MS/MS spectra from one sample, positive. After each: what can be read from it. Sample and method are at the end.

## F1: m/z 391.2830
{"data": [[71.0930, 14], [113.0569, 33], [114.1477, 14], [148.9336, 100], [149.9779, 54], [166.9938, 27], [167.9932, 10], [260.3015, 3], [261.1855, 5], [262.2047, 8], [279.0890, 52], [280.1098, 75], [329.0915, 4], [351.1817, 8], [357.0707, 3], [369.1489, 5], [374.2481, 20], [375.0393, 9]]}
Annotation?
Best ion formula, uncertain: C24H39O4+. Some main peaks are unassigned, so the spectrum may be mixed. Eluted at 822 s.

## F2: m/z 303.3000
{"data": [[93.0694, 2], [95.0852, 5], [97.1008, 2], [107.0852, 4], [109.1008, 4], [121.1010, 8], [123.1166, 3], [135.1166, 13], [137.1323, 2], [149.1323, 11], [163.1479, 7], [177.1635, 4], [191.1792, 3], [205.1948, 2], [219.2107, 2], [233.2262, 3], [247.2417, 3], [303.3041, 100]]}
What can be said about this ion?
Small ions: 97.1008 C7H13+, 95.0852 C7H11+, 93.0694 C7H9+. Tentative formulas, best first: C17H39N2O2+ (70% of fragment height). Eluted at 830 s.

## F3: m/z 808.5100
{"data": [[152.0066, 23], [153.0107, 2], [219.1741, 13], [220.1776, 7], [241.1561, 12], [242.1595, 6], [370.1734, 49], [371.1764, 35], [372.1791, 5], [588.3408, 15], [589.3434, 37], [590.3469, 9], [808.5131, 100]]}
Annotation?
Best ion formula, uncertain: C48H69N3NaO6+. What was isolated is the M+2 isotope of that ion. (p = 0.61). Eluted at 847 s.

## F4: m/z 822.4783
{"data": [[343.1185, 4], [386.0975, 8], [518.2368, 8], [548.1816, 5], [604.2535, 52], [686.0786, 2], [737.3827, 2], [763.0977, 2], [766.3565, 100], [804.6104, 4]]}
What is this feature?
Best ion formula, uncertain: C48H69KN3O6+. This ion alone may not settle the call. Some main peaks are unassigned, so the spectrum may be mixed. Eluted at 851 s.

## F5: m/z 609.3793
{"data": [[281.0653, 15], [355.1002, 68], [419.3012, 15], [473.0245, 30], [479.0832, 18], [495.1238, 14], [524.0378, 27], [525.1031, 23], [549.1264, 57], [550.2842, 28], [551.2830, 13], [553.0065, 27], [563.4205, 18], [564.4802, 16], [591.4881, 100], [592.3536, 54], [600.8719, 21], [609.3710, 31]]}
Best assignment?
Mass differences fit NH3 to 592.3536. Eluted at 914 s.

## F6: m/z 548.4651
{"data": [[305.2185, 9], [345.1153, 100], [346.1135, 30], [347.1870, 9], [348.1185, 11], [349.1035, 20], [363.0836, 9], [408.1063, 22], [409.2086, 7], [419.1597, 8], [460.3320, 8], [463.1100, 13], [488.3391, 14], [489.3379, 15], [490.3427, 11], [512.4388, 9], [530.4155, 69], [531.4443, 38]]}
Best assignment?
Best ion formula, uncertain: C34H62NO4+. Some main peaks are unassigned, so the spectrum may be mixed. Eluted at 923 s.

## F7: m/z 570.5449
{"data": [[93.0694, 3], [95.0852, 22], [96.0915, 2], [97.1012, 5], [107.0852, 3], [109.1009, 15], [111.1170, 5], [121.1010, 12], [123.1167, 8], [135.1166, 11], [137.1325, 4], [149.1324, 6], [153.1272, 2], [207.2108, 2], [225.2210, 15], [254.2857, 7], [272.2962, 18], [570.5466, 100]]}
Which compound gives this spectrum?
Small ions: 153.1272 C10H17O+, 149.1324 C11H17+, 137.1325 C10H17+, 135.1166 C10H15+, 123.1167 C9H15+, 121.1010 C9H13+, 111.1170 C8H15+, 109.1009 C8H13+, 107.0852 C8H11+, 97.1012 C7H13+, 95.0852 C7H11+, 93.0694 C7H9+. Eluted at 933 s.

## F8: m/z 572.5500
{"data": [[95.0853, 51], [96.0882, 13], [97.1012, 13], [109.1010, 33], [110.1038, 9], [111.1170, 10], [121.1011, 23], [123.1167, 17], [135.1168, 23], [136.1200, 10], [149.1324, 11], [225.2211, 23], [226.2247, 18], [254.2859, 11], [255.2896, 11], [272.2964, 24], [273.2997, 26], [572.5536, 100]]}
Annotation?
Small ions: 149.1324 C11H17+, 135.1168 C10H15+, 123.1167 C9H15+, 121.1011 C9H13+, 111.1170 C8H15+, 109.1010 C8H13+, 97.1012 C7H13+, 95.0853 C7H11+. Eluted at 950 s.

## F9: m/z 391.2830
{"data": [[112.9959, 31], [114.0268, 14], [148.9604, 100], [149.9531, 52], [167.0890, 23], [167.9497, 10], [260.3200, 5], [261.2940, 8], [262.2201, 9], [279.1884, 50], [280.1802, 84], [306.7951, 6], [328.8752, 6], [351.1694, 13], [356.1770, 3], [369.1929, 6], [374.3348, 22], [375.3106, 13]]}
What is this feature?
Best ion formula, uncertain: C24H39O4+. This scan alone may not settle the call. Some main peaks are unassigned, so the spectrum may be mixed. Eluted at 1037 s.

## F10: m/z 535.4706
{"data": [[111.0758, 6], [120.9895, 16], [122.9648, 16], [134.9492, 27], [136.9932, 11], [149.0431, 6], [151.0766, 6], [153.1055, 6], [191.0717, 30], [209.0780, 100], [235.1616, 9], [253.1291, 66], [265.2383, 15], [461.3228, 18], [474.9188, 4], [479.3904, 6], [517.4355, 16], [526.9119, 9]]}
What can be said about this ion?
Composition C34H63O4+; not identified further. This scan alone may not settle the call. Some main peaks are unassigned, so the spectrum may be mixed. Eluted at 1080 s.

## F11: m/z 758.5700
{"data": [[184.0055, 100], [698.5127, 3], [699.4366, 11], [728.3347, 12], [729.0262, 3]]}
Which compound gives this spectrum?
Best ion formula, uncertain: C42H81NO8P+. This ion alone may not settle the call. Eluted at 1125 s.

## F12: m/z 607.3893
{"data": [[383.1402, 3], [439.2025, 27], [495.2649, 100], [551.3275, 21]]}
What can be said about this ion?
Likely formula C38H55O4P ([M+H]+, ion C38H56O4P+). Likely class: Organic phosphoric acids and derivatives. (p = 0.88). Eluted at 1135 s.
Possible structures for C38H55O4P [M+H]+ (probability): CC(C)(C)c1ccc(OP(=O)(Oc2ccc(C(C)(C)C)cc2C(C)(C)C)Oc2ccc(C(C)(C)C)cc2C(C)(C)C)cc1 (in silico) 0.16 | (2-tert-butylphenyl) bis(2,4-ditert-butylphenyl) phosphate, CC(C)(C)c1ccc(OP(=O)(Oc2ccccc2C(C)(C)C)Oc2ccc(C(C)(C)C)cc2C(C)(C)C)c(C(C)(C)C)c1 0.04 | other 0.80
Annotated peaks: 439.2025 = C26H32O4P+ | 495.2649 = C30H40O4P+ | 551.3275 = C34H48O4P+ (C4H8 lost)

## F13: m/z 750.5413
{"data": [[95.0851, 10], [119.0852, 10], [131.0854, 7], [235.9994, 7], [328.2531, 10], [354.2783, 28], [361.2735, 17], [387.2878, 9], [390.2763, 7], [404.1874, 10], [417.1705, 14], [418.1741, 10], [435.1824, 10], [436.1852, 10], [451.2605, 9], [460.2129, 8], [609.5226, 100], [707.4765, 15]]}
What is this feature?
Best ion formula, uncertain: C43H77NO7P+. Likely class: Glycerophospholipids. (p = 0.77). Eluted at 1196 s.
Annotated peaks: 95.0851 = C7H11+ | 119.0852 = C9H11+ | 131.0854 = C10H11+ | 354.2783 = C24H36NO+ | 361.2735 = C23H37O3+ | 387.2878 = C25H39O3+ | 390.2763 = C20H41NO4P+ | 451.2605 = C25H40O5P+ | 609.5226 = C41H69O3+

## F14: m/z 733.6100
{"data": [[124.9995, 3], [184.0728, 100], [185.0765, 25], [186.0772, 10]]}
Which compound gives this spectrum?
Best ion formula, uncertain: C41H84N2O6P+. What was isolated is the M+2 isotope of that ion. (p = 0.60). Eluted at 1220 s.

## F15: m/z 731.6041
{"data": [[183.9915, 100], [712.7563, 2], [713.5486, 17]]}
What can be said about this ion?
Best ion formula, uncertain: C41H84N2O6P+. (p = 0.88). Eluted at 1241 s.
Annotated peaks: 183.9915 = C7H5O4P+•

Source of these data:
Acquired on: LTQ Velos ETD
Run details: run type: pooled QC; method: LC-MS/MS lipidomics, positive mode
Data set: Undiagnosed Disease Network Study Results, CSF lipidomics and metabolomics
